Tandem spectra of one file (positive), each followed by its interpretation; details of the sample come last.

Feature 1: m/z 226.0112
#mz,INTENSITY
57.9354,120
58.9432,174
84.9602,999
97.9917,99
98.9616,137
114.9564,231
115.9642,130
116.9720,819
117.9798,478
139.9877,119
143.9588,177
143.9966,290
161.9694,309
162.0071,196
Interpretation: Reads as inorganic or metal-containing ion. Estimated probability 0.80. Elutes at 1314 s.

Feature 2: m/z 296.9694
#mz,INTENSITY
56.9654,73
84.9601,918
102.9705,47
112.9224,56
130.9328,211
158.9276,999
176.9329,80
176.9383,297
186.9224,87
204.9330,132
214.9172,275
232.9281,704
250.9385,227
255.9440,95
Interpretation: Reads as inorganic or metal-containing ion. Estimated probability 0.80. Elutes at 1314 s.

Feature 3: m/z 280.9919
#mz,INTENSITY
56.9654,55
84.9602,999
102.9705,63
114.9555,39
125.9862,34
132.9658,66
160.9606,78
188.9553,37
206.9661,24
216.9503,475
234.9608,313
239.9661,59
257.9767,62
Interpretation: Reads as inorganic or metal-containing ion. Estimated probability 0.80. Elutes at 1315 s.

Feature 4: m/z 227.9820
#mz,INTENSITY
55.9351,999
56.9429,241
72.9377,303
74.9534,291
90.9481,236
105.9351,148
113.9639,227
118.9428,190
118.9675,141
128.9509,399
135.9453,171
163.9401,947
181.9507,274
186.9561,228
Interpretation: Reads as inorganic or metal-containing ion. Estimated probability 0.80. Elutes at 1316 s.

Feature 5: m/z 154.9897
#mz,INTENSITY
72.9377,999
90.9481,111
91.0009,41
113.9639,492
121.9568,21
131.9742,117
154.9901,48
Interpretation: Reads as inorganic or metal-containing ion. Estimated probability 0.80. Elutes at 1316 s.

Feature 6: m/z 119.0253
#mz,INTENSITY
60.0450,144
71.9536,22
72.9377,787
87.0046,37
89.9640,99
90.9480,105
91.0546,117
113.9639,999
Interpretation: Reads as inorganic or metal-containing ion. Estimated probability 0.80. Elutes at 1316 s.

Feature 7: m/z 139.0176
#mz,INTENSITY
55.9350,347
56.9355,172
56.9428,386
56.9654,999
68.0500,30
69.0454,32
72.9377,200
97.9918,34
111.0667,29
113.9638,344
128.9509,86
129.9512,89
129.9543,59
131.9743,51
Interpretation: Reads as inorganic or metal-containing ion. Estimated probability 0.80. Elutes at 1318 s.

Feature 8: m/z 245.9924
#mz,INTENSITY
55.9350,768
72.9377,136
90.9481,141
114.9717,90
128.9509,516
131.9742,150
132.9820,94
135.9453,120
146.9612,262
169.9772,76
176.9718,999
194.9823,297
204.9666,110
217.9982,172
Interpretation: Reads as inorganic or metal-containing ion. Estimated probability 0.80. Elutes at 1318 s.

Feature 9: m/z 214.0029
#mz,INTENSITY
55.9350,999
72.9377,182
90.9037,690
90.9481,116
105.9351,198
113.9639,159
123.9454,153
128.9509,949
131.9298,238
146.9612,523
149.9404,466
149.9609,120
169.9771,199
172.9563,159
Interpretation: Reads as inorganic or metal-containing ion. Estimated probability 0.80. Elutes at 1319 s.

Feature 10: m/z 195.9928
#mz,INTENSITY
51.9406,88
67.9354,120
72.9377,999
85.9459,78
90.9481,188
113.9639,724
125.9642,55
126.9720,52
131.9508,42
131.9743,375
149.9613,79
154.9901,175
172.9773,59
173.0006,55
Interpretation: Reads as inorganic or metal-containing ion. Estimated probability 0.80. Elutes at 1319 s.

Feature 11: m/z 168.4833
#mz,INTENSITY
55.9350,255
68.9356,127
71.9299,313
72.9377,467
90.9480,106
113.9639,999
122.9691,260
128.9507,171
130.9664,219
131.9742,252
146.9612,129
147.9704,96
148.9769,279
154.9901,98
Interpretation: Reads as inorganic or metal-containing ion. Estimated probability 0.80. Elutes at 1320 s.

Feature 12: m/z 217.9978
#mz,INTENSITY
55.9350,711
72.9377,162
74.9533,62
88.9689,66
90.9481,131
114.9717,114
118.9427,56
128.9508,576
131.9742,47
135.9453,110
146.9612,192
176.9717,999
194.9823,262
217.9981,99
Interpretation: Reads as inorganic or metal-containing ion. Estimated probability 0.80. Elutes at 1320 s.

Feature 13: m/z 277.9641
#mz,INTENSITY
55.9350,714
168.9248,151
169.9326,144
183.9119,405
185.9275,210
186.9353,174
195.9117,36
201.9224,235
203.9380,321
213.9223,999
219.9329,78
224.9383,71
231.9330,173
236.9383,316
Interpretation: Reads as inorganic or metal-containing ion. Estimated probability 0.80. Elutes at 1320 s.

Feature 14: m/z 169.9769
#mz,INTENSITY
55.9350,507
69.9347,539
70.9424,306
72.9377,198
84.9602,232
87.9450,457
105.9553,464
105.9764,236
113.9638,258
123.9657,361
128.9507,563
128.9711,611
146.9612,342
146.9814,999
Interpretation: Reads as inorganic or metal-containing ion. Estimated probability 0.80. Elutes at 1320 s.

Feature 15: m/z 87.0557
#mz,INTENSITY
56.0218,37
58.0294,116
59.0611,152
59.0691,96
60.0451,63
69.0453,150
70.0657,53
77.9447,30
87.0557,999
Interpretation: Ion C3H7N2O+, likely [M+H]+ of C3H6N2O; structure open. Estimated probability 0.86. Elutes at 1321 s.
Peak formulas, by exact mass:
- 58.0294 = C2H4NO+ (loss of CH3N)
- 59.0611 = C2H7N2+ (loss of CO)
- 60.0451 = C2H6NO+ (loss of HCN)
- 69.0453 = C3H5N2+ (loss of H2O)
- 87.0557 = C3H7N2O+ precursor

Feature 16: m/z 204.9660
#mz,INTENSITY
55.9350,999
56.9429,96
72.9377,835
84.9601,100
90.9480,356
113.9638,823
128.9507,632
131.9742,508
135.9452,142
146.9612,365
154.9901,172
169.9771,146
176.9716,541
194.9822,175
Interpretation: Reads as inorganic or metal-containing ion. Estimated probability 0.80. Elutes at 1321 s.

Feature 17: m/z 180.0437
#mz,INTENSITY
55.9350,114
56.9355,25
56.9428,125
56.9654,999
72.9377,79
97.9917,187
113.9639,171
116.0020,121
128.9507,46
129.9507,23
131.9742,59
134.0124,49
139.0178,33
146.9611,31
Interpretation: Likely calcium adduct ion: CaC6H10N3O+. Estimated probability 0.94. Elutes at 1322 s.

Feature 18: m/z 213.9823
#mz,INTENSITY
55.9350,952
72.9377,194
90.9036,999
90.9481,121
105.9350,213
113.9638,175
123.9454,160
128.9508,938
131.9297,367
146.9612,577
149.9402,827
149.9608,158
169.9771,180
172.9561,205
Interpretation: Reads as inorganic or metal-containing ion. Estimated probability 0.80. Elutes at 1322 s.

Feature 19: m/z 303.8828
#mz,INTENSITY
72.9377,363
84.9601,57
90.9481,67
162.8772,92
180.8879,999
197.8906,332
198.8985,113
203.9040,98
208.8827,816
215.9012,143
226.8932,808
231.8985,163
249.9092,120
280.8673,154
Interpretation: Reads as inorganic or metal-containing ion. Estimated probability 0.80. Elutes at 1322 s.

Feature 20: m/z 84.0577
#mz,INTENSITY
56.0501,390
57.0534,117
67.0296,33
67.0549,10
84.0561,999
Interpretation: Ion C3H6N3+, likely [M+H]+ of C3H5N3; structure open. Elutes at 1322 s.

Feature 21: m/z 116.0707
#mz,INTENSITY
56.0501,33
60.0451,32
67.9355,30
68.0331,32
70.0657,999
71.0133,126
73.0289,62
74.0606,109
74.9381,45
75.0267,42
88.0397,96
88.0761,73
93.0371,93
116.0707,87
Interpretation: Ion C5H10NO2+, likely [M+H]+ of C5H9NO2; structure open. Likely class: Carboxylic acids and derivatives. Estimated probability 0.83. Elutes at 1322 s.
Peak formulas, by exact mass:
- 70.0657 = C4H8N+ (loss of CH2O2)
- 71.0133 = C3H3O2+ (loss of C2H7N)
- 73.0289 = C3H5O2+ (loss of C2H5N)
- 74.0606 = C3H8NO+ (loss of C2H2O)
- 88.0397 = C3H6NO2+ (loss of C2H4)
- 88.0761 = C4H10NO+ (loss of CO)
- 116.0707 = C5H10NO2+ precursor
Chance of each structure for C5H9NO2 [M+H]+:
- Proline, O=C(O)C1CCCN1, p=0.39
- something else, p=0.61

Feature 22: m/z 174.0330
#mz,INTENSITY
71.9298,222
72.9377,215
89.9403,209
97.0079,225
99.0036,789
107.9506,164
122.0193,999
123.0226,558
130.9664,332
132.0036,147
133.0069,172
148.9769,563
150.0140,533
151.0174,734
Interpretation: Likely iron adduct ion: FeC6H14O2+. Estimated probability 0.97. Elutes at 1323 s.

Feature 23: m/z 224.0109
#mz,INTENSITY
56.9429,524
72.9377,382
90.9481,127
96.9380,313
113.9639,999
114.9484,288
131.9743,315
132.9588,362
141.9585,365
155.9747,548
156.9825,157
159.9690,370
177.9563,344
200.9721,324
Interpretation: Reads as inorganic or metal-containing ion. Estimated probability 0.80. Elutes at 1323 s.

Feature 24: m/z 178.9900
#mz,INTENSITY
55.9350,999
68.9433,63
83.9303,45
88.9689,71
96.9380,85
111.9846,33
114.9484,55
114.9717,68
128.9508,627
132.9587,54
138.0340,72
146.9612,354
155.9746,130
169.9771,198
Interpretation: Reads as inorganic or metal-containing ion. Estimated probability 0.80. Elutes at 1325 s.

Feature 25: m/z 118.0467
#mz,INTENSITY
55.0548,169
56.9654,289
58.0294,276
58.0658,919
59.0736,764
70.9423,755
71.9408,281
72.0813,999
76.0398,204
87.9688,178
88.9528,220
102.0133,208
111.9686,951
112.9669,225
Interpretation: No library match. Formula: undetermined. By mass alone: 55.0548 C4H7+. Elutes at 1325 s.

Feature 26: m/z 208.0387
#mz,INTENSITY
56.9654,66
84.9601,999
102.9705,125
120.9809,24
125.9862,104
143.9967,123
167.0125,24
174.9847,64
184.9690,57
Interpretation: Reads as inorganic or metal-containing ion. Estimated probability 0.80. Elutes at 1325 s.

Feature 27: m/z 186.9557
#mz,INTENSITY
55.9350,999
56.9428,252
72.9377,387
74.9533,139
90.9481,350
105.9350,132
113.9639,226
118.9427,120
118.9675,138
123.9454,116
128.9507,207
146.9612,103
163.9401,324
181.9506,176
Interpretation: Reads as inorganic or metal-containing ion. Estimated probability 0.80. Elutes at 1326 s.

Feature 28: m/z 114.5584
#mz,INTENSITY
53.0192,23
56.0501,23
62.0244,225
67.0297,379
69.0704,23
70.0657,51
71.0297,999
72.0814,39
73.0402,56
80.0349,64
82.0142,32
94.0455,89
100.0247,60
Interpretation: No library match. Formula: undetermined. Elutes at 1326 s.

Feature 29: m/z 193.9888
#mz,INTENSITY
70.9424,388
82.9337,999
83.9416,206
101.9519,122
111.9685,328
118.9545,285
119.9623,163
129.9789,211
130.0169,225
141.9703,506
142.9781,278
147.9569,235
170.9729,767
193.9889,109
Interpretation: Reads as inorganic or metal-containing ion. Estimated probability 0.80. Elutes at 1326 s.

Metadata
Species: Arabidopsis thaliana
Mass spectrometer: Q Exactive
Preparation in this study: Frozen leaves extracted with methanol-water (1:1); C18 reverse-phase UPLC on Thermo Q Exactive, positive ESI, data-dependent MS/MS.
Extract: methanol-water (1:1)
Time: 0 h after wounding
Genotype: wild type (Col)
Material: leaves
Setting: ambient light
Treatment: wounding
Method: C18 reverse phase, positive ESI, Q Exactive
Project: Athaliana WT mutant 0-6h positive mode
